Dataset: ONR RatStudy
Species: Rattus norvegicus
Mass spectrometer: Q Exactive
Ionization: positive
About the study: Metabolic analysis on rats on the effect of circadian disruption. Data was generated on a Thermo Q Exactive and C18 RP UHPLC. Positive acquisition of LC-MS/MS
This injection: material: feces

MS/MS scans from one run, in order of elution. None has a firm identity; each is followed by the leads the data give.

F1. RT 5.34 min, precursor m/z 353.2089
57.0704 / 3 <C4H9+>
67.0547 / 2 <C5H7+>
69.0703 / 4 <C5H9+>
71.0859 / 6 <C5H11+>
81.0701 / 5 <C6H9+>
83.0857 / 3 <C6H11+>
93.0699 / 3 <C7H9+>
95.0856 / 7 <C7H11+>
97.1015 / 2 <C7H13+>
99.0805 / 7 <C6H11O+>
105.0697 / 2 <C8H9+>
107.0855 / 4 <C8H11+>
109.1010 / 5 <C8H13+>
119.0858 / 3 <C9H11+>
121.1011 / 4
123.0807 / 4 <C8H11O+>
123.1168 / 2 <C9H15+>
133.1010 / 3 <C10H13+>
135.1171 / 2 <C10H15+>
165.1276 / 2 <C11H17O+>
179.1430 / 7 <C12H19O+>
185.1540 / 2 <C11H21O2+>
223.1693 / 4 <C14H23O2+>
230.1397 / 3
265.1793 / 5
265.2530 / 3
275.2364 / 3
293.2453 / 2
303.2312 / 13
304.2351 / 3
317.2481 / 2
321.2422 / 18
322.2463 / 4
335.2578 / 17
336.2606 / 4
353.2088 / 100 <C21H30NaO3+ (precursor)>
Annotation: Ion formula probably C21H30NaO3+. A better scan would help confirm this.

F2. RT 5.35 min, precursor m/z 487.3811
59.0608 / 1
67.0545 / 1 <C5H7+>
69.0701 / 2 <C5H9+>
71.0858 / 2 <C5H11+>
81.0701 / 3 <C6H9+>
83.0857 / 1 <C6H11+>
89.0598 / 1
93.0700 / 3 <C7H9+>
95.0856 / 3 <C7H11+>
97.1013 / 1 <C7H13+>
99.0804 / 1 <C6H11O+>
105.0699 / 1 <C8H9+>
107.0855 / 2 <C8H11+>
109.1013 / 5 <C8H13+>
119.0858 / 2 <C9H11+>
121.1012 / 3
123.1167 / 1 <C9H15+>
133.1012 / 2 <C10H13+>
135.1169 / 2 <C10H15+>
139.1114 / 1 <C9H15O+>
145.1012 / 1 <C11H13+>
147.1169 / 2 <C11H15+>
149.0961 / 2 <C10H13O+>
149.1325 / 1 <C11H17+>
159.0921 / 2
159.1167 / 1 <C12H15+>
161.1323 / 1 <C12H17+>
165.0906 / 1 <C10H13O2+>
173.1326 / 2 <C13H17+>
187.1116 / 3 <C13H15O+>
188.0706 / 7
189.0736 / 1
205.0975 / 3
315.1953 / 1 <C20H27O3+>
447.3470 / 1 <C28H47O4+ loss of C3H4>
487.3744 / 100 <C31H51O4+ (precursor)>
Annotation: Ion formula probably C31H51O4+. A better scan would help confirm this.

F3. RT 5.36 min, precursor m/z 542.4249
57.0704 / 27 <C4H9+>
59.0496 / 4 <C3H7O+>
69.0702 / 4 <C5H9+>
71.0859 / 22 <C5H11+>
73.0651 / 6 <C4H9O+>
81.0702 / 7 <C6H9+>
85.1013 / 22 <C6H13+>
87.0442 / 9 <C4H7O2+>
89.0598 / 100 <C4H9O2+>
91.0543 / 6 <C7H7+>
93.0699 / 4 <C7H9+>
95.0856 / 6 <C7H11+>
105.0698 / 5 <C8H9+>
107.0855 / 5 <C8H11+>
109.1012 / 10 <C8H13+>
117.0910 / 4 <C6H13O2+>
121.1013 / 5
123.1169 / 7 <C9H15+>
133.0860 / 54 <C6H13O3+>
135.1170 / 4 <C10H15+>
145.1019 / 5 <C11H13+>
147.1173 / 6 <C11H15+>
165.0911 / 5 <C10H13O2+>
177.1124 / 17 <C8H17O4+>
196.0971 / 13 <C10H14NO3+>
211.1485 / 4 <C16H19+>
225.1101 / 5
227.1072 / 7
239.1066 / 18
243.2313 / 4
253.1952 / 6 <C19H25+>
269.1887 / 4 <C19H25O+>
299.1997 / 11
447.3481 / 7
525.3068 / 4
525.4003 / 6 <C27H57O9+ loss of NH3>
Annotation: Tentatively CCCCCCCCCCCOCCOCCOCCOCCOCCOCCOCCOCCO or a related isomer (C27H56O9, [M+NH4]+). Class: Organooxygen compounds.
Possible structures for C27H56O9 [M+NH4]+ (probability): CCCCCCCCCCCOCCOCCOCCOCCOCCOCCOCCOCCO (42%); something else (58%)

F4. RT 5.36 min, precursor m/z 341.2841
69.0690 / 5 <C5H9+>
81.0687 / 12
85.0635 / 15
95.0841 / 13
107.0840 / 9
109.0997 / 12
121.0995 / 11
123.1153 / 5
133.0995 / 7
135.1167 / 16 <C10H15+>
137.0597 / 21
145.1011 / 6 <C11H13+>
147.1169 / 10 <C11H15+>
149.1325 / 10 <C11H17+>
159.1168 / 11 <C12H15+>
161.1324 / 9 <C12H17+>
163.1483 / 5 <C12H19+>
173.1326 / 7 <C13H17+>
175.1482 / 7 <C13H19+>
187.1478 / 9 <C14H19+>
189.1638 / 7 <C14H21+>
201.1636 / 6 <C15H21+>
213.1638 / 20 <C16H21+>
215.1802 / 6 <C16H23+>
227.1797 / 12 <C17H23+>
229.1954 / 7 <C17H25+>
231.1738 / 6 <C16H23O+>
241.1953 / 8 <C18H25+>
264.2680 / 10
277.1793 / 24
293.2108 / 7
295.1902 / 8
301.1408 / 5
323.2730 / 100 <C24H35+ loss of H2O>
324.2766 / 29
341.2843 / 92 <C24H37O+ (precursor)>
Annotation: Ion formula C24H37O+; adduct and structure open. Class: Steroids and steroid derivatives. A better scan would help confirm this.

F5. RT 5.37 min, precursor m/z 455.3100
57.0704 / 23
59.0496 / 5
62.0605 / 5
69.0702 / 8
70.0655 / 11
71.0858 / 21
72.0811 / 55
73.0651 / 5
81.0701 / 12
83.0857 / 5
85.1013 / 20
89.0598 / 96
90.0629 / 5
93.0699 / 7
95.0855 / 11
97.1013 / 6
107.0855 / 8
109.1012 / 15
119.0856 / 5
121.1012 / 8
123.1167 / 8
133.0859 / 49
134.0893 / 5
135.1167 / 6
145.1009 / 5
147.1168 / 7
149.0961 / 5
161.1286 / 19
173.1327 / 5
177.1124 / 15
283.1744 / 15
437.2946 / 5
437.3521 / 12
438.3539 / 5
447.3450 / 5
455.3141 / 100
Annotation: Small ions: 173.1327 C13H17+, 147.1168 C11H15+, 145.1009 C11H13+, 135.1167 C10H15+, 123.1167 C9H15+, 119.0856 C9H11+, 109.1012 C8H13+, 107.0855 C8H11+, 97.1013 C7H13+, 95.0855 C7H11+, 93.0699 C7H9+, 89.0598 C4H9O2+, 85.1013 C6H13+, 83.0857 C6H11+, 81.0701 C6H9+, 72.0811 C4H10N+, 71.0858 C5H11+, 70.0655 C4H8N+, 69.0702 C5H9+, 62.0605 C2H8NO+, 57.0704 C4H9+. Possible markers: 89.0598 (polyethylene glycol unit). Tentative formulas, best first: C24H43N2O6+ (score 0.15, explains 91%). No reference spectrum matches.

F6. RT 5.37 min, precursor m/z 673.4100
59.0496 / 29 <C3H7O+>
67.0546 / 25 <C5H7+>
71.0861 / 40 <C5H11+>
73.0287 / 58 <C3H5O2+>
81.0701 / 43 <C6H9+>
83.0856 / 23 <C6H11+>
87.0441 / 36 <C4H7O2+>
89.0597 / 100
95.0855 / 44 <C7H11+>
97.0648 / 25 <C6H9O+>
97.1012 / 26 <C7H13+>
107.0856 / 35 <C8H11+>
109.1010 / 41 <C8H13+>
119.0851 / 34 <C9H11+>
125.0960 / 24 <C8H13O+>
133.0860 / 58
133.1013 / 32 <C10H13+>
145.1012 / 23 <C11H13+>
149.0960 / 31 <C10H13O+>
149.1325 / 23 <C11H17+>
151.1122 / 25 <C10H15O+>
163.1119 / 24 <C11H15O+>
187.1113 / 32 <C13H15O+>
242.2848 / 46
277.2163 / 48 <C18H29O2+>
293.2104 / 27
295.2266 / 51
299.1992 / 27
313.1789 / 28
337.1779 / 63
338.1795 / 26
339.1926 / 39 <C20H28NaO3+>
355.1884 / 82
357.2034 / 74 <C20H30NaO4+>
358.2075 / 23
673.4048 / 83 <C40H58NaO7+ (precursor)>
Annotation: Ion formula probably C40H58NaO7+. This ion alone may not settle the call.

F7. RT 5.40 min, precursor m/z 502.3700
57.0704 / 25 <C4H9+>
59.0608 / 10
69.0702 / 11 <C5H9+>
71.0859 / 38 <C5H11+>
81.0700 / 19 <C6H9+>
85.1013 / 25 <C6H13+>
87.0442 / 12 <C4H7O2+>
89.0598 / 100
93.0699 / 14 <C7H9+>
95.0857 / 17 <C7H11+>
107.0854 / 16 <C8H11+>
109.1012 / 19 <C8H13+>
119.0858 / 16 <C9H11+>
121.0649 / 42 <C8H9O+>
121.1008 / 12
123.1166 / 9 <C9H15+>
133.0860 / 60
133.1013 / 11 <C10H13+>
135.0801 / 10 <C9H11O+>
135.1169 / 9 <C10H15+>
147.0806 / 11 <C10H11O+>
147.1163 / 9 <C11H15+>
149.0958 / 14 <C10H13O+>
165.0911 / 35 <C10H13O2+>
177.1124 / 15
187.1121 / 20 <C13H15O+>
209.1175 / 11 <C12H17O3+>
247.2062 / 15 <C17H27O+>
291.2314 / 25
299.1996 / 10
359.2067 / 33 <C18H31O7+>
439.2817 / 11
447.3442 / 12
483.3523 / 12 <C27H49NO6+•>
484.3480 / 9
485.3575 / 16
Annotation: Tentatively CCCCCCCCCc1ccc(OCCOCCOCCOCCOCCOCCO)cc1 or a related isomer (C27H48O7, [M+NH4]+). A better scan would help confirm this.
Possible structures for C27H48O7 [M+NH4]+ (probability): CCCCCCCCCc1ccc(OCCOCCOCCOCCOCCOCCO)cc1 (33%); CCCCCCC(C)(C)c1ccc(OCCOCCOCCOCCOCCOCCO)cc1 (12%); CCCCCCCCCc1ccccc1OCCOCCOCCOCCOCCOCCO (4%); something else (51%)

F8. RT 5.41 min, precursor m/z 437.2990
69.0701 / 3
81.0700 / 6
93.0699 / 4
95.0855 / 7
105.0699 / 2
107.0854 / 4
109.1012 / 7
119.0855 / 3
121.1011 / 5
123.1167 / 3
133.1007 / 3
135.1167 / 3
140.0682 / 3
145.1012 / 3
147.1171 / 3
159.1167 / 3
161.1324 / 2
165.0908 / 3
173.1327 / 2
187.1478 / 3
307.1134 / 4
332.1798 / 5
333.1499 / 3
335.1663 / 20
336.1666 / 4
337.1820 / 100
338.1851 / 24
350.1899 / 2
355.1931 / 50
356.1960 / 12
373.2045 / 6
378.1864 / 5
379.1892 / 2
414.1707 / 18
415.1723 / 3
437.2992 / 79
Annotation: Small ions: 109.1012 C8H13+, 95.0855 C7H11+, 81.0700 C6H9+. No confident formula. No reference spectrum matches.

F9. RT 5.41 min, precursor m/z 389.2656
57.0704 / 2
69.0702 / 4
81.0701 / 6 <C6H9+>
83.0857 / 3
89.0597 / 5
93.0700 / 2
95.0856 / 6 <C7H11+>
97.1013 / 3
107.0853 / 3
109.1013 / 5 <C8H13+>
111.0440 / 3
121.1013 / 3
123.1169 / 3
133.0860 / 3
133.1011 / 2
135.1172 / 3
137.0597 / 3
147.0656 / 3
149.0962 / 7 <C10H13O+>
164.0833 / 7
165.0911 / 42 <C10H13O2+>
166.0949 / 3
173.1325 / 2
177.0911 / 8 <C11H13O2+>
191.1063 / 4
203.1060 / 3
205.1225 / 6 <C13H17O2+>
344.2703 / 4
371.2561 / 100 <C24H35O3+ loss of H2O>
372.2602 / 30
389.2672 / 17 <C24H37O4+ (precursor)>
Annotation: Ion C24H37O4+, likely [M+H]+ of C24H36O4; structure open. A better scan would help confirm this.
Possible structures for C24H36O4 [M+H]+ (probability): CC(=CCCC(C)CCCC1(C)CCc2c(C)c(O)c(C)c(C)c2O1)C(=O)O (in silico) (12%); something else (88%)

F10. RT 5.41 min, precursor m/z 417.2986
57.0704 / 4
69.0702 / 7 <C5H9+>
71.0858 / 3
81.0701 / 12 <C6H9+>
83.0857 / 6 <C6H11+>
93.0699 / 6 <C7H9+>
95.0855 / 14 <C7H11+>
97.1012 / 4
107.0855 / 7 <C8H11+>
109.1012 / 9 <C8H13+>
119.0857 / 3
121.1012 / 7
123.1168 / 4 <C9H15+>
135.1168 / 5 <C10H15+>
149.0961 / 12 <C10H13O+>
149.1325 / 5 <C11H17+>
159.1169 / 3
161.1325 / 3
163.1118 / 6 <C11H15O+>
163.1481 / 4 <C12H19+>
165.0911 / 100 <C10H13O2+>
166.0944 / 9
175.1119 / 6 <C12H15O+>
177.0910 / 13 <C11H13O2+>
189.1273 / 3
191.1067 / 11 <C12H15O2+>
199.1117 / 5 <C14H15O+>
201.1271 / 4 <C14H17O+>
203.1066 / 9 <C13H15O2+>
205.1223 / 16 <C13H17O2+>
217.1226 / 3
219.1383 / 3
381.2748 / 4
399.2868 / 15 <C26H39O3+ loss of H2O>
400.2910 / 5
417.2978 / 9 <C26H41O4+ (precursor)>
Annotation: Ion C26H41O4+, likely [M+H]+ of C26H40O4; structure open. Class: Prenol lipids.
Possible structures for C26H40O4 [M+H]+ (probability): CC(=CCCCCC(C)C(=O)O)CCCC1(C)CCc2c(C)c(O)c(C)c(C)c2O1 (8%); CC(=CCCC(C)CCCC1(C)CCc2c(C)c(O)c(C)c(C)c2O1)CCC(=O)O (in silico) (5%); something else (87%)

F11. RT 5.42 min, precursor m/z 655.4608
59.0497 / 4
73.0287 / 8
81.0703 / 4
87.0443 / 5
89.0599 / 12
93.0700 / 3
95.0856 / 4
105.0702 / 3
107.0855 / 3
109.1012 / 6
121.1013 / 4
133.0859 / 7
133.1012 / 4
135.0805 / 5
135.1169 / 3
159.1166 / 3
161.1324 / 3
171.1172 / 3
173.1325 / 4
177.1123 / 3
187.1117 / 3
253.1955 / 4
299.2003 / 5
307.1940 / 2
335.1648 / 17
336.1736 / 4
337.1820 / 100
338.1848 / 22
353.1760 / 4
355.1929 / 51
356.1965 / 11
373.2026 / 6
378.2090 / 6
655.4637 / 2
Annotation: Small ions: 109.1012 C8H13+, 89.0599 C4H9O2+, 87.0443 C4H7O2+, 73.0287 C3H5O2+. No confident formula. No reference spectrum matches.

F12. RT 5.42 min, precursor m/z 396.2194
57.0704 / 9 <C4H9+>
69.0702 / 10 <C5H9+>
70.0655 / 10 <C4H8N+>
71.0858 / 11 <C5H11+>
81.0701 / 15 <C6H9+>
83.0857 / 9 <C6H11+>
86.0966 / 36 <C5H12N+>
93.0700 / 9 <C7H9+>
95.0856 / 19 <C7H11+>
97.1014 / 7 <C7H13+>
105.0700 / 6 <C8H9+>
107.0855 / 8 <C8H11+>
109.1013 / 14 <C8H13+>
119.0856 / 8 <C9H11+>
121.1012 / 9
132.1020 / 26 <C6H14NO2+>
133.1007 / 7 <C10H13+>
145.1013 / 7 <C11H13+>
157.1019 / 6 <C12H13+>
159.0808 / 6 <C11H11O+>
159.1170 / 8 <C12H15+>
173.0962 / 11 <C12H13O+>
183.1164 / 7 <C14H15+>
185.1322 / 8 <C14H17+>
197.1326 / 7 <C15H17+>
201.1274 / 10 <C14H17O+>
215.1435 / 7 <C15H19O+>
285.1844 / 20 <C19H25O2+>
287.2000 / 7 <C19H27O2+>
335.1666 / 24 <C19H27O3S+ loss of C2H7NO>
337.1822 / 100 <C19H29O3S+ loss of C2H5NO>
338.1852 / 22
355.1931 / 47 <C19H31O4S+ loss of C2H3N>
356.1957 / 14
378.2095 / 7 <C21H32NO3S+ loss of H2O>
379.2934 / 9
Annotation: Ion formula probably C21H34NO4S+. A better scan would help confirm this.

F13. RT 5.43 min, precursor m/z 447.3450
57.0704 / 35 <C4H9+>
69.0702 / 14 <C5H9+>
71.0859 / 32 <C5H11+>
81.0701 / 16 <C6H9+>
83.0857 / 10 <C6H11+>
85.1013 / 18 <C6H13+>
87.0441 / 7 <C4H7O2+>
89.0598 / 52
93.0699 / 8 <C7H9+>
95.0855 / 22 <C7H11+>
97.1013 / 8 <C7H13+>
105.0699 / 7 <C8H9+>
107.0855 / 15 <C8H11+>
109.1012 / 16 <C8H13+>
119.0856 / 9 <C9H11+>
121.1012 / 12
123.1169 / 8 <C9H15+>
123.9643 / 18
133.0860 / 34
135.1169 / 8 <C10H15+>
146.9804 / 27
149.0962 / 100 <C10H13O+>
150.0995 / 23
159.1171 / 8 <C12H15+>
165.0911 / 24 <C10H13O2+>
166.0947 / 7
173.1326 / 8 <C13H17+>
177.1120 / 12
197.0806 / 10 <C10H13O4+>
253.1940 / 8
365.3206 / 8 <C27H41+ loss of CH6O4>
393.3161 / 9 <C28H41O+ loss of 3 H2O>
411.3247 / 34 <C28H43O2+ loss of 2 H2O>
412.3286 / 11
429.3368 / 22 <C28H45O3+ loss of H2O>
430.3392 / 8
Annotation: Ion formula probably C28H47O4+. A better scan would help confirm this.
Possible structures for C28H46O4 [M+H]+ (probability): CC1=C(C)C(=O)C(CCC(C)CCCC(C)CCCC(C)CCCC(C)C(=O)O)=CC1=O (7%); 13'-Carboxy-gamma-tocopherol, Cc1c(O)cc2c(c1C)OC(C)(CCCC(C)CCCC(C)CCCC(C)C(=O)O)CC2 (5%); something else (88%)

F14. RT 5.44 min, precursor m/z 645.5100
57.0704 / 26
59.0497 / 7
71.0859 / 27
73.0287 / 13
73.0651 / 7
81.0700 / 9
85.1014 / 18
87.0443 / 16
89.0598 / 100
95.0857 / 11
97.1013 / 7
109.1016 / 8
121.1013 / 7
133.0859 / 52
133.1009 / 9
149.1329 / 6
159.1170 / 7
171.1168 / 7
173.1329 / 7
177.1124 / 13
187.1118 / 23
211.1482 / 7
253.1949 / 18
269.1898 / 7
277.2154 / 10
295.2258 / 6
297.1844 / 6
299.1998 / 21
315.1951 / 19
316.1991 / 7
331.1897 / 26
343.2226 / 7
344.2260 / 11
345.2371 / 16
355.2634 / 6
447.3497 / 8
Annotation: Small ions: 173.1329 C13H17+, 171.1168 C13H15+, 159.1170 C12H15+, 149.1329 C11H17+, 133.1009 C10H13+, 109.1016 C8H13+, 97.1013 C7H13+, 95.0857 C7H11+, 89.0598 C4H9O2+, 87.0443 C4H7O2+, 85.1014 C6H13+, 81.0700 C6H9+, 73.0287 C3H5O2+, 71.0859 C5H11+, 59.0497 C3H7O+, 57.0704 C4H9+. Possible markers: 89.0598 (polyethylene glycol unit). No confident formula. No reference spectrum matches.

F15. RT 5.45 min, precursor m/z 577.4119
57.0704 / 50 <C4H9+>
59.0496 / 15 <C3H7O+>
71.0858 / 17 <C5H11+>
73.0287 / 16 <C3H5O2+>
81.0701 / 31 <C6H9+>
83.0856 / 11 <C6H11+>
87.0442 / 11 <C4H7O2+>
89.0599 / 35
95.0856 / 23 <C7H11+>
99.0805 / 24 <C6H11O+>
99.1169 / 27 <C7H15+>
105.0700 / 14 <C8H9+>
109.1014 / 21 <C8H13+>
121.1012 / 16
123.1168 / 47 <C9H15+>
127.1116 / 20 <C8H15O+>
133.0858 / 22
133.1010 / 13 <C10H13+>
135.1169 / 17 <C10H15+>
141.1273 / 52 <C9H17O+>
145.1012 / 17 <C11H13+>
147.1171 / 22 <C11H15+>
149.1323 / 17 <C11H17+>
159.1171 / 33 <C12H15+>
161.1322 / 21 <C12H17+>
169.1223 / 61 <C10H17O2+>
173.1323 / 17 <C13H17+>
187.1329 / 90 <C10H19O3+>
199.1489 / 11 <C15H19+>
201.1637 / 11 <C15H21+>
337.2519 / 19
355.2634 / 100 <C24H35O2+>
356.2665 / 20
357.2791 / 85 <C24H37O2+>
373.2737 / 17 <C24H37O3+>
447.3488 / 13 <C28H47O4+>
Annotation: Ion formula probably C34H57O7+.

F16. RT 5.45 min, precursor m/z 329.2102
69.0703 / 3
81.0700 / 3
95.0856 / 3
98.9842 / 2
103.0389 / 3
109.1013 / 3
121.1014 / 2
124.0868 / 3
165.1140 / 2
171.0802 / 4
187.1118 / 100 <C13H15O+>
188.1151 / 15
199.1115 / 5 <C14H15O+>
207.1246 / 4
213.1274 / 8 <C15H17O+>
227.1431 / 8 <C16H19O+>
268.2633 / 6
269.1896 / 13 <C19H25O+ loss of C2H4O2>
269.2661 / 2
270.1932 / 3
282.2787 / 2
329.2109 / 19 <C21H29O3+ (precursor)>
Annotation: Tentatively methyl 7-oxodehydroabietate, COC(=O)C1(C)CCCC2(C)c3ccc(C(C)C)cc3C(=O)CC12 or a related isomer (C21H28O3, [M+H]+). Class: Prenol lipids.
Possible structures for C21H28O3 [M+H]+ (probability): methyl 7-oxodehydroabietate, COC(=O)C1(C)CCCC2(C)c3ccc(C(C)C)cc3C(=O)CC12 (36%); COC(=O)C1(C)CCCC2(C)c3cc(O)c(C(C)C)cc3C=CC12 (6%); C=C(C)c1cc(O)cc2c1CCC1C(C)(C(=O)OC)CCCC21C (5%); something else (53%)
